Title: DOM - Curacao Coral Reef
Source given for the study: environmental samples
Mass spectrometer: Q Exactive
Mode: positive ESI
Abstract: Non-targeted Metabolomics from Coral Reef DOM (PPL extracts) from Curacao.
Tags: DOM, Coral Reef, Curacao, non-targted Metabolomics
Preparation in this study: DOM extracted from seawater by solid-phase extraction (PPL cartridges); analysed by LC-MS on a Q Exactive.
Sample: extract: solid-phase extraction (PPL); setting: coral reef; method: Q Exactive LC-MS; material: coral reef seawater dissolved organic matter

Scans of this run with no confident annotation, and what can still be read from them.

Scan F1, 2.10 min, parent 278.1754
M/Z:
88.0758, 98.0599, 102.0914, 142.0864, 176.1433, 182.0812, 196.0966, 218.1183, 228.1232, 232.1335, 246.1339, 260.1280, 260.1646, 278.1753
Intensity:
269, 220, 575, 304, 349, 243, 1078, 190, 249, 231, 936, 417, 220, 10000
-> Ion C16H24NO3+, likely [M+H]+ of C16H23NO3; structure open.
Peaks: 278.1753 = C16H24NO3+ (precursor); 260.1646 = C16H22NO2+ loss of H2O; 232.1335 = C14H18NO2+ loss of C2H6O; 218.1183 = C13H16NO2+ loss of C3H8O; 196.0966 = C10H14NO3+ loss of C6H10; 182.0812 = C9H12NO3+ loss of C7H12; 176.1433 = C12H18N+ loss of C4H6O3; 142.0864 = C7H12NO2+ loss of C9H12O; 102.0914 = C5H12NO+ loss of C11H12O2; 98.0599 = C5H8NO+ loss of C11H16O2; 88.0758 = C4H10NO+ loss of C12H14O2

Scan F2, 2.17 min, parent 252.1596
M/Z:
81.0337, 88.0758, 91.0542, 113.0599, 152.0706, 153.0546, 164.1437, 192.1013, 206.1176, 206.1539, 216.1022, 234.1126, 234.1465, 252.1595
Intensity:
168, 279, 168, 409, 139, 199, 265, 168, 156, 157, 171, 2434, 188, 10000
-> Ion formula probably C14H22NO3+.

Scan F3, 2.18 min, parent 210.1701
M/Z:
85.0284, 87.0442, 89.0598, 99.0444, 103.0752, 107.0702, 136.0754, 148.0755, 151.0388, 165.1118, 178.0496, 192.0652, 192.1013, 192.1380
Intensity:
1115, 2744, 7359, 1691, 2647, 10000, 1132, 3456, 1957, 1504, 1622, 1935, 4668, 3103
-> Ion formula probably C9H24NO4+. The call may need more than this one scan.
Peaks: 165.1118 = C7H17O4+ loss of C2H7N; 107.0702 = C4H11O3+ loss of C5H13NO; 103.0752 = C5H11O2+ loss of C4H13NO2; 99.0444 = C5H7O2+ loss of C4H17NO2; 89.0598 = C4H9O2+ loss of C5H15NO2; 87.0442 = C4H7O2+ loss of C5H17NO2; 85.0284 = C4H5O2+ loss of C5H19NO2

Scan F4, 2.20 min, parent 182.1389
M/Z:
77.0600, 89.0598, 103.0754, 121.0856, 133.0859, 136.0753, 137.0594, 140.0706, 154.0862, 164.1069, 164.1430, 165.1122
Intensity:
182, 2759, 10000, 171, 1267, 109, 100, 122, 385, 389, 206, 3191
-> Likely Triethylene glycol monomethyl ether, COCCOCCOCCO (C7H16O4, [M+NH4]+). Class: Organooxygen compounds.
Peaks: 165.1122 = C7H17O4+ loss of NH3; 133.0859 = C6H13O3+ loss of CH7NO; 103.0754 = C5H11O2+ from *CCOCCOC; 89.0598 = C4H9O2+ loss of C3H11NO2
Structure candidates for C7H16O4 [M+NH4]+, most likely first: Triethylene glycol monomethyl ether, COCCOCCOCCO 80%; none of these 20%

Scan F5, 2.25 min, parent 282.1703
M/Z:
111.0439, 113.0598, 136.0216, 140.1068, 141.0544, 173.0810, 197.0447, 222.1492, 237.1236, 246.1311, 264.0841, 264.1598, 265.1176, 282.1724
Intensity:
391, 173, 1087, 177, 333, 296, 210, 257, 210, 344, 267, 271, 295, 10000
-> Precursor loses H2O to 264.1598, C2H4O2 to 222.1492. By mass alone: 173.0810 C8H13O4+, 141.0544 C7H9O3+, 140.1068 C8H14NO+, 113.0598 C6H9O2+, 111.0439 C6H7O2+.

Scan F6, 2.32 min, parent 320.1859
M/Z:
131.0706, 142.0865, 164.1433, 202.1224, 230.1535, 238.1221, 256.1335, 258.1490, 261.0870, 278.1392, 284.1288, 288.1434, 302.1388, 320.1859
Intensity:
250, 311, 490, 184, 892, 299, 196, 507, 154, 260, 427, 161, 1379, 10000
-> Composition C18H26NO4+; not identified further. This scan alone may not settle the call.
Peaks: 320.1859 = C18H26NO4+ (precursor); 278.1392 = C15H20NO4+ loss of C3H6; 258.1490 = C16H20NO2+ loss of C2H6O2; 256.1335 = C16H18NO2+ loss of C2H8O2; 238.1221 = C16H16NO+ loss of C2H10O3; 230.1535 = C15H20NO+ loss of C3H6O3; 202.1224 = C13H16NO+ loss of C5H10O3; 164.1433 = C11H18N+ loss of C7H8O4; 142.0865 = C7H12NO2+ loss of C11H14O2; 131.0706 = C6H11O3+ loss of C12H15NO

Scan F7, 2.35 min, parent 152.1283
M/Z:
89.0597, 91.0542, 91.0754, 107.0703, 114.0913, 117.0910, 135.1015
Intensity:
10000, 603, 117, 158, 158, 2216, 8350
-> Likely 2-(2-Ethoxyethoxy)ethanol, CCOCCOCCO (C6H14O3, [M+NH4]+). Class: Organooxygen compounds.
Peaks: 135.1015 = C6H15O3+ loss of NH3; 117.0910 = C6H13O2+ loss of H2O + NH3; 89.0597 = C4H9O2+ loss of C2H9NO
Structure candidates for C6H14O3 [M+NH4]+, most likely first: 2-(2-Ethoxyethoxy)ethanol, CCOCCOCCO 77%; none of these 23%

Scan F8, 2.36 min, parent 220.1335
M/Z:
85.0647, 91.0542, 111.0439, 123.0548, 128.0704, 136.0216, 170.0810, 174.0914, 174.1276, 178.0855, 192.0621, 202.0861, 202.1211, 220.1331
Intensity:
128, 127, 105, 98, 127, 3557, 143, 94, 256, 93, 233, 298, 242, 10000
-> Composition C13H18NO2+; not identified further.
